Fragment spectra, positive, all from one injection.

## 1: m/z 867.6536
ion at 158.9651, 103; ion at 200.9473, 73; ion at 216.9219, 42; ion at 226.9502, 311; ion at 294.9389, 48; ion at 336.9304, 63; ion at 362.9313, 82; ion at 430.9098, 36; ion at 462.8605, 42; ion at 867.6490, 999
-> Tentative composition C49H92N2O8P+. A better scan would help confirm this. Observed at 9.9 min.

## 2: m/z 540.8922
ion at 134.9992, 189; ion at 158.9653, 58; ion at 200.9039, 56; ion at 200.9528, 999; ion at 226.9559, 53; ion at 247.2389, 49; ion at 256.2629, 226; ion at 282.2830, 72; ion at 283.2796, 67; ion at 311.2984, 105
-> Reads as inorganic or metal-containing ion. Observed at 9.9 min.

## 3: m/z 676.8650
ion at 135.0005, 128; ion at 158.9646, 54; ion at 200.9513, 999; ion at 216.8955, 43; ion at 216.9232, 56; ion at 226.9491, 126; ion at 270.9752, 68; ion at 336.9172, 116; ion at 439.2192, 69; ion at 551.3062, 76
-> Reads as inorganic or metal-containing ion. Observed at 9.9 min.

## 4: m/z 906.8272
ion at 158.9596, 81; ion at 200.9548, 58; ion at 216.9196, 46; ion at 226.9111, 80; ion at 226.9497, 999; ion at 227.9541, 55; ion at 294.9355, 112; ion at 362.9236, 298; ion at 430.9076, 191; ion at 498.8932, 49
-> Reads as salt cluster ion (C13H13O26Na14+). Observed at 9.9 min.

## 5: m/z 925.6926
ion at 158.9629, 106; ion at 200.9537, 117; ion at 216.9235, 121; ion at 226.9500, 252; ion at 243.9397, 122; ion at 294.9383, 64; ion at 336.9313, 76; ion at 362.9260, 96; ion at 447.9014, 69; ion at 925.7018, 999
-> Tentative composition C52H98N2O9P+. A better scan would help confirm this. Observed at 10.1 min.

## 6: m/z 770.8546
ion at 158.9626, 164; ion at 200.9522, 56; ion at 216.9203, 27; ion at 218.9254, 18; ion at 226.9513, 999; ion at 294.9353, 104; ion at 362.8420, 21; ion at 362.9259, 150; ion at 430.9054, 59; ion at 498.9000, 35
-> Reads as salt cluster ion (C11H7O18F6Na10+). Observed at 10.1 min.

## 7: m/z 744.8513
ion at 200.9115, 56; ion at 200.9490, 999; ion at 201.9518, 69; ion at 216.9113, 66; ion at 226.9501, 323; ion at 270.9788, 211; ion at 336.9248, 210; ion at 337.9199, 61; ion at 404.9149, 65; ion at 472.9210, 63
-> Reads as salt cluster ion (C9H11N2O22Na9K+). Observed at 10.2 min.

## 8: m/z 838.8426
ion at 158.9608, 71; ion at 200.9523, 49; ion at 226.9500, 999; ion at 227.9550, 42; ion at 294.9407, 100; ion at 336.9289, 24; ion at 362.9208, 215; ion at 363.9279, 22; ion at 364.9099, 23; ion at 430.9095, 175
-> Reads as salt cluster ion (C12H8O20F6Na11+). Observed at 10.2 min.

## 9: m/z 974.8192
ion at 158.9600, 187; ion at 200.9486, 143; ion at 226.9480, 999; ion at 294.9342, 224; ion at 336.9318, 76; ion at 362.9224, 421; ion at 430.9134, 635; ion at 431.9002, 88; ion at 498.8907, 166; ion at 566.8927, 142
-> Reads as salt cluster ion (C14H14O28Na15+). Observed at 10.2 min.

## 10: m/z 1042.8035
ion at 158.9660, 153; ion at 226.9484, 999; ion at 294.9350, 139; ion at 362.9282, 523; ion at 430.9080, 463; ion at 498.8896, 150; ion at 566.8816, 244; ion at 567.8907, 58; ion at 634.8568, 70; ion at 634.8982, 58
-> Tentative composition C64H109NNaO8+. This ion alone may not settle the call. Some main peaks are unassigned, so the spectrum may be mixed. Observed at 10.2 min.

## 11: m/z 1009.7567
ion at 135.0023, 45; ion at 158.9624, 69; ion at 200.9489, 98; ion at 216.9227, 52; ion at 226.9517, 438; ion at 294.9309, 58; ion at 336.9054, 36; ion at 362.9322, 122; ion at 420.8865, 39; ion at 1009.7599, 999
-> Tentative composition C56H106NaO13+. This ion alone may not settle the call. Observed at 10.4 min.

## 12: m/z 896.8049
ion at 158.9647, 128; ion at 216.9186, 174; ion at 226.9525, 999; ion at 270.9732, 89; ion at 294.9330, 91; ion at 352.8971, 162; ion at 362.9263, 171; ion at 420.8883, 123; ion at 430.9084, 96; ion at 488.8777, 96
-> Reads as salt cluster ion (C11H13N2O26Na10K2+). Observed at 10.4 min.

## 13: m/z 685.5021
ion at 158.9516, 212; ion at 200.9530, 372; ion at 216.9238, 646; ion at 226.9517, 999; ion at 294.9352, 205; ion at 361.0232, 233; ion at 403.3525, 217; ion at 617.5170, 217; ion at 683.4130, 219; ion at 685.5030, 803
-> Reads as siloxane background ion. A better scan would help confirm this. Observed at 10.4 min.

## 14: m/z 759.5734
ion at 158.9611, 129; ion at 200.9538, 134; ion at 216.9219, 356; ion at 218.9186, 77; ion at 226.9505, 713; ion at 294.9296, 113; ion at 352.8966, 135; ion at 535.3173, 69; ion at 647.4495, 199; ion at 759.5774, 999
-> Tentative composition C42H81NO8P+. What was isolated is the M+1 isotope of that ion. Observed at 10.4 min.

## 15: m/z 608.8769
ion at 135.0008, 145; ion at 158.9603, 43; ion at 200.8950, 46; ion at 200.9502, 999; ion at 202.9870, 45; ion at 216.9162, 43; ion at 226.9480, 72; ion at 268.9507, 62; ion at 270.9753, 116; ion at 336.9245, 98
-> Reads as inorganic or metal-containing ion. Observed at 10.5 min.

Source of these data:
Source given for the study: animalia
MS platform: maXis
Preparation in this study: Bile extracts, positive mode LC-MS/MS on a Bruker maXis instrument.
Material: bile
Method: positive mode LC-MS/MS, maXis
Data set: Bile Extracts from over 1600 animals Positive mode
